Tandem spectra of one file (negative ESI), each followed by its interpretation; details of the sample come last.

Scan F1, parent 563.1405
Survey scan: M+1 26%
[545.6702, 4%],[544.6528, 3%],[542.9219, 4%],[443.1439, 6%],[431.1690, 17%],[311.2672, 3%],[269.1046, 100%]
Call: Ion formula C26H27O14-; adduct and structure open. A better scan would help confirm this. tR 98.1 min. Collision energy 35.

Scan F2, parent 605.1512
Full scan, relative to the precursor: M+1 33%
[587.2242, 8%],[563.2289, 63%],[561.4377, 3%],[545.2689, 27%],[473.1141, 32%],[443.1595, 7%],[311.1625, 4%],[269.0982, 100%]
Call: Best ion formula, uncertain: C28H29O15-. A better scan would help confirm this. Much of the strong signal is not assigned to this ion. tR 98.1 min. Collision energy 35.

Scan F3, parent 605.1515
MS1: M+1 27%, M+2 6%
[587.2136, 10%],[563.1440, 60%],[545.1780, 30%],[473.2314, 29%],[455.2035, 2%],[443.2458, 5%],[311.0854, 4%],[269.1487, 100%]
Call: Best ion formula, uncertain: C28H29O15-. A better scan would help confirm this. Much of the strong signal is not assigned to this ion. tR 98.2 min. Collision energy 35.

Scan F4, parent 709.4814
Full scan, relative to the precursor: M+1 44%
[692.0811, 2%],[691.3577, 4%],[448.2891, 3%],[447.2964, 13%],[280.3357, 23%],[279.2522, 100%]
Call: Best ion formula, uncertain: C40H70O8P-. A better scan would help confirm this. Much of the strong signal is not assigned to this ion. tR 98.2 min. Collision energy 35.

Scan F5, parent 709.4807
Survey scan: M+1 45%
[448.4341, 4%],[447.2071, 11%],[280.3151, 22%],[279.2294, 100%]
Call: Best ion formula, uncertain: C40H70O8P-. A better scan would help confirm this. Much of the strong signal is not assigned to this ion. tR 98.3 min. Collision energy 35.

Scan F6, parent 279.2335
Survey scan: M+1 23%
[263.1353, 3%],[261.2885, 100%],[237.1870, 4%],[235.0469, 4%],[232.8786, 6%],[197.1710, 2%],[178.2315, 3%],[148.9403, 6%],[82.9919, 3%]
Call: Ion formula C18H31O2-; adduct and structure open. A better scan would help confirm this. Much of the strong signal is not assigned to this ion. tR 98.3 min. Collision energy 35.

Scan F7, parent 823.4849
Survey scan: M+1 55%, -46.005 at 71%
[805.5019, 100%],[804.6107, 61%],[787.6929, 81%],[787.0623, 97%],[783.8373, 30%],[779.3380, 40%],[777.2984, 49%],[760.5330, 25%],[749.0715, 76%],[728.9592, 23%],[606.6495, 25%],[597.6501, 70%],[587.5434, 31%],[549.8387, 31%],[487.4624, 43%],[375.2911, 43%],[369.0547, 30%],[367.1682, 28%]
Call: Best ion formula, uncertain: C44H71O14-. Much of the strong signal is not assigned to this ion. tR 98.5 min. Collision energy 35.

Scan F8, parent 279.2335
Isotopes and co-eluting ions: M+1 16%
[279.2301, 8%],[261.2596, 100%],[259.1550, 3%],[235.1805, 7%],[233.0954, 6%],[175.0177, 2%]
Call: Ion formula C18H31O2-; adduct and structure open. A better scan would help confirm this. Much of the strong signal is not assigned to this ion. tR 98.5 min. Collision energy 35.

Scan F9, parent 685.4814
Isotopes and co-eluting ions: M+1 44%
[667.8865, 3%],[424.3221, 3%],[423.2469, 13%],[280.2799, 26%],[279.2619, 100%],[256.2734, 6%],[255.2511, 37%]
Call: Ion formula C38H70O8P-; adduct and structure open. A better scan would help confirm this. Much of the strong signal is not assigned to this ion. tR 98.5 min. Collision energy 35.

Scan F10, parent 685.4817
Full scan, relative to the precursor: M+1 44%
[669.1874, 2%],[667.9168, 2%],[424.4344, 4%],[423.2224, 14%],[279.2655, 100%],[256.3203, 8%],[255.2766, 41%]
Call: Ion formula C38H70O8P-; adduct and structure open. A better scan would help confirm this. Much of the strong signal is not assigned to this ion. tR 98.6 min. Collision energy 35.

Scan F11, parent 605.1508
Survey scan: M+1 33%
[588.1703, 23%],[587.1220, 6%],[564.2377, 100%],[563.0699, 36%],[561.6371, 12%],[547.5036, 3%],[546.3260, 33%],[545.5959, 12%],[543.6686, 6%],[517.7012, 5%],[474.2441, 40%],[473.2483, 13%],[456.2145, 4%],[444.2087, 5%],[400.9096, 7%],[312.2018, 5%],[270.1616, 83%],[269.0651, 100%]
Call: Best ion formula, uncertain: C28H29O15-. Much of the strong signal is not assigned to this ion. tR 98.6 min. Collision energy 35.

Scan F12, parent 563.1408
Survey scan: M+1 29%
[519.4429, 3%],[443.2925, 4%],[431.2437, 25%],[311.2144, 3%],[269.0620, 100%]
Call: Ion formula C26H27O14-; adduct and structure open. A better scan would help confirm this. tR 98.6 min. Collision energy 35.

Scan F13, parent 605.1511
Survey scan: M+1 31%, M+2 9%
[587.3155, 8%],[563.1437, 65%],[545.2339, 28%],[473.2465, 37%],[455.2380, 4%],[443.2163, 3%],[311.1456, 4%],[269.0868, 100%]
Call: Best ion formula, uncertain: C28H29O15-. A better scan would help confirm this. tR 98.7 min. Collision energy 35.

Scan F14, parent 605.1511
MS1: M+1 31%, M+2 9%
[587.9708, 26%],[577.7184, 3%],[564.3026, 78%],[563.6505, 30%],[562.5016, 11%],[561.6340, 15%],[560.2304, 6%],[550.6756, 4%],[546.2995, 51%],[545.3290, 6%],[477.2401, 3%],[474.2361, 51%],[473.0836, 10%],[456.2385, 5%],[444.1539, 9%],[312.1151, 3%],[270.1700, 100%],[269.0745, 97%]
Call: Best ion formula, uncertain: C28H29O15-. A better scan would help confirm this. Much of the strong signal is not assigned to this ion. tR 98.7 min. Collision energy 35.

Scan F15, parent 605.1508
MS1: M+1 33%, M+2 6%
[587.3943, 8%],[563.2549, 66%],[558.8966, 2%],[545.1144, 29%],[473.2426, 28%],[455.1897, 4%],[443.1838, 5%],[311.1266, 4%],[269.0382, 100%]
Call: Best ion formula, uncertain: C28H29O15-. A better scan would help confirm this. Much of the strong signal is not assigned to this ion. tR 98.7 min. Collision energy 35.

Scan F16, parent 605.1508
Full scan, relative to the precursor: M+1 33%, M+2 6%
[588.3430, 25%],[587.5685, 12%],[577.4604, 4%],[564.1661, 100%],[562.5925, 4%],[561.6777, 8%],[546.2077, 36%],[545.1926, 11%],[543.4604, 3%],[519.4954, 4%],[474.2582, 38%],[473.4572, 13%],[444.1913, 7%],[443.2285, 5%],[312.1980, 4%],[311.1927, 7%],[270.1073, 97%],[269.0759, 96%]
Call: Best ion formula, uncertain: C28H29O15-. Much of the strong signal is not assigned to this ion. tR 98.8 min. Collision energy 35.

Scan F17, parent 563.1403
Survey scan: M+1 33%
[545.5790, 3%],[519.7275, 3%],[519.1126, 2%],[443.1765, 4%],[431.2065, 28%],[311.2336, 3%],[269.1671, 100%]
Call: Ion formula C26H27O14-; adduct and structure open. A better scan would help confirm this. Much of the strong signal is not assigned to this ion. tR 98.8 min. Collision energy 35.

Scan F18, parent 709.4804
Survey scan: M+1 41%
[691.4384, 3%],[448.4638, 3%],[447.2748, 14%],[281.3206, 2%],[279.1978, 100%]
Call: [M-H]- of C40H71O8P; a weak lead is CCCCCC=CCC=CCCCCCCCC(=O)OCC(COP(=O)(O)OC)OC(=O)CCCCCCCC=CCC=CCCCCC or something close to it. A better scan would help confirm this. tR 98.8 min. Collision energy 35.
Candidates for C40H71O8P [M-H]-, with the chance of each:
  CCCCC=CCC=CCCCCCCCC(=O)OCC(COP(=O)(O)OCC)OC(=O)CCCCCCCC=CCC=CCCCCC (0.07)
  CCCCCC=CCC=CCCCCCCCC(=O)OCC(COP(=O)(O)OC)OC(=O)CCCCCCCC=CCC=CCCCCC (0.03)
  not listed (0.90)
Peak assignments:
  279.1978: C17H27O3-

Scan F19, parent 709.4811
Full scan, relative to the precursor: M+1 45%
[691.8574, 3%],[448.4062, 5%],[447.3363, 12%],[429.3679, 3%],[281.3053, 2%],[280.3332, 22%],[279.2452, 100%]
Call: C40H70O8P-; most likely C40H71O8P as [M-H]-. No structure assigned. A better scan would help confirm this. tR 98.9 min. Collision energy 35.
Candidates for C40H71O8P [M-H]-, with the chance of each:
  CCCCCC=CCC=CCCCCCCCC(=O)OCC(COP(=O)(O)OC)OC(=O)CCCCCCCC=CCC=CCCCCC (0.06)
  CCCCC=CCC=CCCCCCCCC(=O)OCC(COP(=O)(O)OCC)OC(=O)CCCCCCCC=CCC=CCCCCC (0.03)
  not listed (0.91)

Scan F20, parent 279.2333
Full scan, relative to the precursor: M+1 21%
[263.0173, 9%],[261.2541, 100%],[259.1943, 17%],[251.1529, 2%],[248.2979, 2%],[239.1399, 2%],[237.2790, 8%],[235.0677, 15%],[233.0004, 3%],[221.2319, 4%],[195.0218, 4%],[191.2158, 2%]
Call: Best ion formula, uncertain: C18H31O2-. A better scan would help confirm this. Much of the strong signal is not assigned to this ion. tR 98.9 min. Collision energy 35.

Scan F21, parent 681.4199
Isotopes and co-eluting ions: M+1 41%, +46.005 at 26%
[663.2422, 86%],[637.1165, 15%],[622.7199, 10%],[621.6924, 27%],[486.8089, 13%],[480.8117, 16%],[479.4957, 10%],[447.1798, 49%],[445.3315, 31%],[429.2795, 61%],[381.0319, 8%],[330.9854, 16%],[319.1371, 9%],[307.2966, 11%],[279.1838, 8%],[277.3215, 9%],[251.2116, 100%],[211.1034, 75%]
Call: Best ion formula, uncertain: C37H61O11-. A better scan would help confirm this. Much of the strong signal is not assigned to this ion. tR 98.9 min. Collision energy 35.

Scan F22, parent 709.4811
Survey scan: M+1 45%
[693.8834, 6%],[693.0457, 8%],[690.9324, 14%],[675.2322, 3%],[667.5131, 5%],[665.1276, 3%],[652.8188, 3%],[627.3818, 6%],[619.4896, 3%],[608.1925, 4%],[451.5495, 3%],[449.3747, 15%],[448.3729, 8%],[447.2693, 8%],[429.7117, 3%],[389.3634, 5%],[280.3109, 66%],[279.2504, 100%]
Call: Best ion formula, uncertain: C40H70O8P-. A better scan would help confirm this. Much of the strong signal is not assigned to this ion. tR 98.9 min. Collision energy 35.

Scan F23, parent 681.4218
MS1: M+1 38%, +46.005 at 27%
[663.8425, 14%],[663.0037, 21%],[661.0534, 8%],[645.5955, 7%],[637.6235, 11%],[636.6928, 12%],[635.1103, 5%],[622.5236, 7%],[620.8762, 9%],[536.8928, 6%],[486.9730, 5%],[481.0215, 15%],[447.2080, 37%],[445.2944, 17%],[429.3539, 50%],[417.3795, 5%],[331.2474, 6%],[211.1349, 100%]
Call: Best ion formula, uncertain: C37H61O11-. Much of the strong signal is not assigned to this ion. tR 99.0 min. Collision energy 35.

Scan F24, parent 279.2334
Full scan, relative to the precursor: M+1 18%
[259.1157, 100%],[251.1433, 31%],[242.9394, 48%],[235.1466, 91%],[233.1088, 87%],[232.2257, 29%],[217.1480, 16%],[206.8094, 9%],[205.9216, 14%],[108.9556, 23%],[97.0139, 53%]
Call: Best ion formula, uncertain: C18H31O2-. A better scan would help confirm this. Much of the strong signal is not assigned to this ion. tR 99.0 min. Collision energy 35.

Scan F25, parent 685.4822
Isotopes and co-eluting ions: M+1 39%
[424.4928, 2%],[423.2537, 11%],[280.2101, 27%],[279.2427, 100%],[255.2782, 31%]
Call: Best ion formula, uncertain: C38H70O8P-. A better scan would help confirm this. Much of the strong signal is not assigned to this ion. tR 99.0 min. Collision energy 35.

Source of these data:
Listed for the study as a whole: Petroselinum crispum, blank sample
Acquired on: LTQ-FT (Thermo Fisher Scientific)
Sample metadata: tissue: shoot; cultivar: Paramount; treatment: greenhouse grown, 15N labeled; organism: Petroselinum crispum
Title: LC-MS analysis of parsley
